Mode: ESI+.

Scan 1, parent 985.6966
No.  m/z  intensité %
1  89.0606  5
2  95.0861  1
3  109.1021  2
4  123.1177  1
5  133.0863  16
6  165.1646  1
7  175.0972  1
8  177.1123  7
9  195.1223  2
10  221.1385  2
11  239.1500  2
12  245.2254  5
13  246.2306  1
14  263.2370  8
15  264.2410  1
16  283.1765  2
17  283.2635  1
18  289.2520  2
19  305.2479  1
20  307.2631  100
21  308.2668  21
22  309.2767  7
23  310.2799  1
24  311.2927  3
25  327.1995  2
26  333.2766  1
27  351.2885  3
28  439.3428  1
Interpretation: Ion formula probably C58H97O12+. Estimated probability 0.51. Elutes at 615 s.

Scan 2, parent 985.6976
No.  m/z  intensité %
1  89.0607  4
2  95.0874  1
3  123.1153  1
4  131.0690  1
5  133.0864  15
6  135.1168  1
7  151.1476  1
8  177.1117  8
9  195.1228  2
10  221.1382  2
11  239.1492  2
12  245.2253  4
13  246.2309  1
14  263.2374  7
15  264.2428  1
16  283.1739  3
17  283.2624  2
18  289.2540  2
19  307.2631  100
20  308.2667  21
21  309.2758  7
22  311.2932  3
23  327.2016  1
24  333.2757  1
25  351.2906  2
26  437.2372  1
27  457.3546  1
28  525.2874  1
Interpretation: Ion formula probably C58H97O12+. Estimated probability 0.51. Elutes at 618 s.

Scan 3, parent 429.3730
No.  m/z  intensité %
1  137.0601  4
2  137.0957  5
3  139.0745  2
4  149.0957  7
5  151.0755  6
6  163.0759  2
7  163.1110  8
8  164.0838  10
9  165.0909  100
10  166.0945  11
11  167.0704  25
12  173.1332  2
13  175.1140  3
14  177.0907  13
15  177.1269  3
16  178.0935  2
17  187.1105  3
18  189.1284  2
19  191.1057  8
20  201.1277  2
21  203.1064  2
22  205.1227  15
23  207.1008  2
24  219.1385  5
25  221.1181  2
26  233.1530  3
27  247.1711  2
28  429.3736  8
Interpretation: Ion formula probably C29H49O2+. Estimated probability 0.58. Elutes at 622 s.
Chance of each structure: Cc1c(C)c2c(c(C)c1O)C=CC(C)(CCCC(C)CCCC(C)CCCC(C)C)O2 as [M+H]+: 30%; Tocopherylquinone, CC1=C(C)C(=O)C(CCC(C)(O)CCCC(C)CCCC(C)CCCC(C)C)=C(C)C1=O as [M+H-H2O]+: 7%; something else: 63%
Assigned peaks: m/z 429.3736 C29H49O2+ (precursor); m/z 219.1385 C14H19O2+; m/z 205.1227 C13H17O2+; m/z 191.1057 C12H15O2+; m/z 177.0907 C11H13O2+; m/z 165.0909 C10H13O2+; m/z 164.0838 C10H12O2+•; m/z 163.1110 C11H15O+; m/z 151.0755 C9H11O2+; m/z 149.0957 C10H13O+; m/z 137.0957 C9H13O+

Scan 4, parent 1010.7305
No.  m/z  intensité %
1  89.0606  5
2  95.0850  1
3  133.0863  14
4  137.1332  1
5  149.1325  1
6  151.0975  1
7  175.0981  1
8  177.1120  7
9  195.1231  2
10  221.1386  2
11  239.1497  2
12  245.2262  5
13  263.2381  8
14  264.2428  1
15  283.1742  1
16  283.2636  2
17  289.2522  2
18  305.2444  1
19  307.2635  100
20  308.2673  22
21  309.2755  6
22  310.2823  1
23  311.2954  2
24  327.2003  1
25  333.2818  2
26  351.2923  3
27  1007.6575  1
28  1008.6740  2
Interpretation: Low-mass fragments fit 89.0606 C4H9O2+. Elutes at 622 s.

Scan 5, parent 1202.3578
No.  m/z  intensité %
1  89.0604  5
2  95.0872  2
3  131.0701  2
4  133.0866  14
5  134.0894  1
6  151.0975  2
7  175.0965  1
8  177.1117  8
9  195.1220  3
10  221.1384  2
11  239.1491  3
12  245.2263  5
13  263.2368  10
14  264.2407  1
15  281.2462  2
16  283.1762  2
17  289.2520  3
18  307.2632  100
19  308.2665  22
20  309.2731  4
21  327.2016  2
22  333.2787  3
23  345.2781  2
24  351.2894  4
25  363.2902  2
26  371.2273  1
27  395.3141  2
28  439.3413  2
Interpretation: Low-mass fragments fit 89.0604 C4H9O2+. Elutes at 626 s.

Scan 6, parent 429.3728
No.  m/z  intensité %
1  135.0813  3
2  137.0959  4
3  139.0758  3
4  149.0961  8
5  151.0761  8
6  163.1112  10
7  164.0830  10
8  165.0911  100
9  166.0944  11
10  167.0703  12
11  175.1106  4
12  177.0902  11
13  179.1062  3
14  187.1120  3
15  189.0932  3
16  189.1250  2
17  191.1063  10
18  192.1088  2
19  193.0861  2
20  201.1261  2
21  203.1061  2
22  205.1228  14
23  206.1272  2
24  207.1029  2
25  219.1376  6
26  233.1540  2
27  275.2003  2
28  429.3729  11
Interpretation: Ion C29H49O2+, likely [M+H]+ of C29H48O2; structure open. Estimated probability 0.74. Elutes at 630 s.
Chance of each structure for C29H48O2 [M+H]+: C=C(C)CCCC(C)CCCC(C)CCCC1(C)CCc2c(C)c(O)c(C)c(C)c2O1: 30%; Cc1c(C)c2c(c(C)c1O)CCC(C)(CCCC(C)CCCC(C)CCC1CC1C)O2: 5%; something else: 65%
Assigned peaks: m/z 429.3729 C29H49O2+ (precursor); m/z 219.1376 C14H19O2+; m/z 205.1228 C13H17O2+; m/z 191.1063 C12H15O2+; m/z 177.0902 C11H13O2+; m/z 165.0911 C10H13O2+; m/z 164.0830 C10H12O2+•; m/z 163.1112 C11H15O+; m/z 151.0761 C9H11O2+; m/z 149.0961 C10H13O+; m/z 137.0959 C9H13O+

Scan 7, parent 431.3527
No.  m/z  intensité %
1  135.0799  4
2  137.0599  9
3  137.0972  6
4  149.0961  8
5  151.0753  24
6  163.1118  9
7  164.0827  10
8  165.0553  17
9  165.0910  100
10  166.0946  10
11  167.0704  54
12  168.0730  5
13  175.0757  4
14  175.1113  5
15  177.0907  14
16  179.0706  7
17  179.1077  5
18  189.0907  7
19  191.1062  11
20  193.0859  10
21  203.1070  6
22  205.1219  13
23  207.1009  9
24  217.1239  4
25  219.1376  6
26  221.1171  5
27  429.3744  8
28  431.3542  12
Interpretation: Ion formula probably C28H47O3+. A better scan would help confirm this. Estimated probability 0.70. Elutes at 635 s.
Assigned peaks: m/z 431.3542 C28H47O3+ (precursor); m/z 221.1171 C13H17O3+; m/z 219.1376 C14H19O2+; m/z 207.1009 C12H15O3+; m/z 205.1219 C13H17O2+; m/z 203.1070 C13H15O2+; m/z 193.0859 C11H13O3+; m/z 191.1062 C12H15O2+; m/z 189.0907 C12H13O2+; m/z 179.1077 C11H15O2+; m/z 179.0706 C10H11O3+; m/z 177.0907 C11H13O2+; m/z 175.1113 C12H15O+; m/z 167.0704 C9H11O3+; m/z 165.0910 C10H13O2+; m/z 165.0553 C9H9O3+; m/z 164.0827 C10H12O2+•; m/z 163.1118 C11H15O+; m/z 151.0753 C9H11O2+; m/z 149.0961 C10H13O+; m/z 137.0599 C8H9O2+

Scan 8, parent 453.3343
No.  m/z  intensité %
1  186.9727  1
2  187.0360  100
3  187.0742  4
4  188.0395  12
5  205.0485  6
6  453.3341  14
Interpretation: Ion formula probably C28H46NaO3+. Estimated probability 0.58. Elutes at 636 s.
Chance of each structure for C28H46O3 [M+Na]+: Cc1c(O)cc2c(c1C=O)OC(C)(CCCC(C)CCCC(C)CCCC(C)C)CC2: 11%; Cc1cc(O)c(C=O)c2c1OC(C)(CCCC(C)CCCC(C)CCCC(C)C)CC2: 10%; CC(=O)c1c(O)ccc2c1OC(C)(CCCC(C)CCCC(C)CCCC(C)C)CC2: 6%; CC(=O)c1cc2c(cc1O)OC(C)(CCCC(C)CCCC(C)CCCC(C)C)CC2: 4%; something else: 69%
Assigned peaks: m/z 453.3341 C28H46NaO3+ (precursor); m/z 187.0360 C9H8NaO3+

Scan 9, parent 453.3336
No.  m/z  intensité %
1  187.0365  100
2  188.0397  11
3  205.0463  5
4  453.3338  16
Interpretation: Ion formula probably C28H46NaO3+. Estimated probability 0.58. Elutes at 637 s.
Chance of each structure for C28H46O3 [M+Na]+: Cc1c(O)cc2c(c1C=O)OC(C)(CCCC(C)CCCC(C)CCCC(C)C)CC2: 11%; Cc1cc(O)c(C=O)c2c1OC(C)(CCCC(C)CCCC(C)CCCC(C)C)CC2: 10%; CC(=O)c1c(O)ccc2c1OC(C)(CCCC(C)CCCC(C)CCCC(C)C)CC2: 6%; CC(=O)c1cc2c(cc1O)OC(C)(CCCC(C)CCCC(C)CCCC(C)C)CC2: 4%; something else: 69%
Assigned peaks: m/z 453.3338 C28H46NaO3+ (precursor); m/z 187.0365 C9H8NaO3+

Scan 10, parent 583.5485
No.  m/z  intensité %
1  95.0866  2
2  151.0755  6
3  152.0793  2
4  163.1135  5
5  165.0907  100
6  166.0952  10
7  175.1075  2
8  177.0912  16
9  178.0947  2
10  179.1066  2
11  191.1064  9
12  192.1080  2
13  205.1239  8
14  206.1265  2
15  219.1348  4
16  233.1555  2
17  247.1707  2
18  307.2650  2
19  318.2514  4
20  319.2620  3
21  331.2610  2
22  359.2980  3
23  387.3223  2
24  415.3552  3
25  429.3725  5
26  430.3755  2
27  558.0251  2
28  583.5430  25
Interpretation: Tentative formulas, best first: C37H75O2S+ (score 0.35, explains 52%); C40H71O2+ (score 0.19, explains 57%). Elutes at 640 s.

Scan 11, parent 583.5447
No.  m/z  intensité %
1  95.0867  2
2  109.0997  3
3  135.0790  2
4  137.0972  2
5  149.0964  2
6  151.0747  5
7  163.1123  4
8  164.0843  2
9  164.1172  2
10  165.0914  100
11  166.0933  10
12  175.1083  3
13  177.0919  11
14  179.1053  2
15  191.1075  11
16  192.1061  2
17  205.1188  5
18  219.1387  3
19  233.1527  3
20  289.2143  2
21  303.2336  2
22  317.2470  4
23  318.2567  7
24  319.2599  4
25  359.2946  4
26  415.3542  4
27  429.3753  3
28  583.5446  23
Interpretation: Tentative formulas, best first: C40H71O2+ (score 0.87, explains 69%). The first would be C40H70O2 as [M+H]+. Assuming C40H71O2+: fragment formulas: 359.2946 C24H39O2+, 317.2470 C21H33O2+, 191.1075 C12H15O2+, 177.0919 C11H13O2+, 165.0914 C10H13O2+, 163.1123 C11H15O+, 151.0747 C9H11O2+. Elutes at 641 s.

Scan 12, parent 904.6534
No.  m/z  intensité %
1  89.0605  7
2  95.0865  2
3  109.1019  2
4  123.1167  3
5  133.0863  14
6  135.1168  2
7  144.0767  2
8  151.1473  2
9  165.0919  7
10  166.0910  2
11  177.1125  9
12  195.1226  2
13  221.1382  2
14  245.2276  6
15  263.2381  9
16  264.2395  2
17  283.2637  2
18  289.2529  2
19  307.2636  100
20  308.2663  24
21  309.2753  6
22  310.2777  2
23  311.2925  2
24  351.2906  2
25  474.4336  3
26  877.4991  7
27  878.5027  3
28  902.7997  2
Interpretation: Low-mass fragments fit 165.0919 C10H13O2+, 89.0605 C4H9O2+. Elutes at 645 s.

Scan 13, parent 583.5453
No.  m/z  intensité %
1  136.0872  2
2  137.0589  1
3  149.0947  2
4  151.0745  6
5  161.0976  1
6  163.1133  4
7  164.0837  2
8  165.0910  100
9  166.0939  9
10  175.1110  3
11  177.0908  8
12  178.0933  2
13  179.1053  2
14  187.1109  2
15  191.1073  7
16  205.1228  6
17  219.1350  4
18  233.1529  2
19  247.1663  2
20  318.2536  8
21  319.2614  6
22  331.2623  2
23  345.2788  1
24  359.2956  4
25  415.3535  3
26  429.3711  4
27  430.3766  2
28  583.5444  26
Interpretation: Tentative formulas, best first: C40H71O2+ (score 0.87, explains 71%). The first would be C40H70O2 as [M+H]+. Assuming C40H71O2+: fragments: 319.2614 C21H35O2+, 205.1228 C13H17O2+, 191.1073 C12H15O2+, 177.0908 C11H13O2+, 165.0910 C10H13O2+, 151.0745 C9H11O2+. Elutes at 648 s.

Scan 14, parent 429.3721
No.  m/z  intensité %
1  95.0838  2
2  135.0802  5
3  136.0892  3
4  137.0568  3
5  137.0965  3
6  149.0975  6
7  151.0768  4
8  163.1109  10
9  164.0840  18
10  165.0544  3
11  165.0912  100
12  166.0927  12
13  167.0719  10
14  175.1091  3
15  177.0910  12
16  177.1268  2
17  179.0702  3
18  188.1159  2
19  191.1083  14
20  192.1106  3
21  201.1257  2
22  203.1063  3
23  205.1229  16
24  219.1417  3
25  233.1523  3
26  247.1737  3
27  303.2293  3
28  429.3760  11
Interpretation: Ion C29H49O2+, likely [M+H]+ of C29H48O2; structure open. Likely class: Prenol lipids. Estimated probability 0.73. Elutes at 663 s.
Chance of each structure for C29H48O2 [M+H]+: C=C(C)CCCC(C)CCCC(C)CCCC1(C)CCc2c(C)c(O)c(C)c(C)c2O1: 30%; C=C(C)C(CCC(C)CCCC(C)C)CCC1(C)CCc2c(C)c(O)c(C)c(C)c2O1: 3%; something else: 67%
Assigned peaks: m/z 429.3760 C29H49O2+ (precursor); m/z 205.1229 C13H17O2+; m/z 177.0910 C11H13O2+; m/z 165.0912 C10H13O2+; m/z 164.0840 C10H12O2+•; m/z 163.1109 C11H15O+; m/z 135.0802 C9H11O+

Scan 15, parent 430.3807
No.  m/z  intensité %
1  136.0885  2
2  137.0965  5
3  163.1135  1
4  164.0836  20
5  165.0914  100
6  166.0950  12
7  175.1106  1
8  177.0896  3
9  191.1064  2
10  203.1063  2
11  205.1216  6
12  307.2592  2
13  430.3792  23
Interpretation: Low-mass fragments fit 137.0965 C9H13O+. Tentative formulas, best first: C25H53NO2P+ (score 0.10, explains 76%). Elutes at 800 s.

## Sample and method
Instrument: maXis
Method: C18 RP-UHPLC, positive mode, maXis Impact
Run type: blank
Project: GFOP - Food - Plate8 normalLQ
Repository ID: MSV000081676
